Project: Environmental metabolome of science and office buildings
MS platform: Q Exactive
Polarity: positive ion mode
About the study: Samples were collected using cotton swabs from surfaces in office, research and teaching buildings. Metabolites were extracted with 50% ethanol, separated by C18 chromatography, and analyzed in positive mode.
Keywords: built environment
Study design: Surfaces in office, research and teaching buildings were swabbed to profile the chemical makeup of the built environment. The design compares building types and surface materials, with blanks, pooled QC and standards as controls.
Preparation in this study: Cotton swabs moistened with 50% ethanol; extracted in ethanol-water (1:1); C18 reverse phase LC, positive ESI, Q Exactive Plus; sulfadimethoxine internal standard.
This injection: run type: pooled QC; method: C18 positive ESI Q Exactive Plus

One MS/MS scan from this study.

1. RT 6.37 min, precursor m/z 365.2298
peakList = [(55.0544,1,"C4H7+"),(57.0701,3,"C4H9+"),(67.0542,1,"C5H7+"),(69.0699,3,"C5H9+"),(71.0856,5,"C5H11+"),(81.0699,4,"C6H9+"),(83.0853,2,"C6H11+"),(85.0644,1,"C5H9O+"),(85.1011,1,"C6H13+"),(89.0597,6),(93.0698,3,"C7H9+"),(95.0853,3,"C7H11+"),(97.0646,1,"C6H9O+"),(97.1009,1,"C7H13+"),(99.0439,1,"C5H7O2+"),(99.0804,5,"C6H11O+"),(101.0592,2,"C5H9O2+"),(107.0855,3,"C8H11+"),(109.0646,1,"C7H9O+"),(109.1010,3,"C8H13+"),(111.0801,2,"C7H11O+"),(121.1009,3,"C9H13+"),(123.0802,1,"C8H11O+"),(123.1165,1,"C9H15+"),(131.0854,1,"C10H11+"),(133.0859,3),(135.1167,2,"C10H15+"),(142.9382,4),(145.1010,1,"C11H13+"),(149.1321,1,"C11H17+"),(165.0898,1),(205.1225,1),(325.1425,9),(329.2439,2),(347.2589,3),(365.2288,100,"C19H34NaO5+ (precursor)")]
-> Ion C19H34NaO5+, likely [M+Na]+ of C19H34O5; structure open. Estimated probability 0.81.
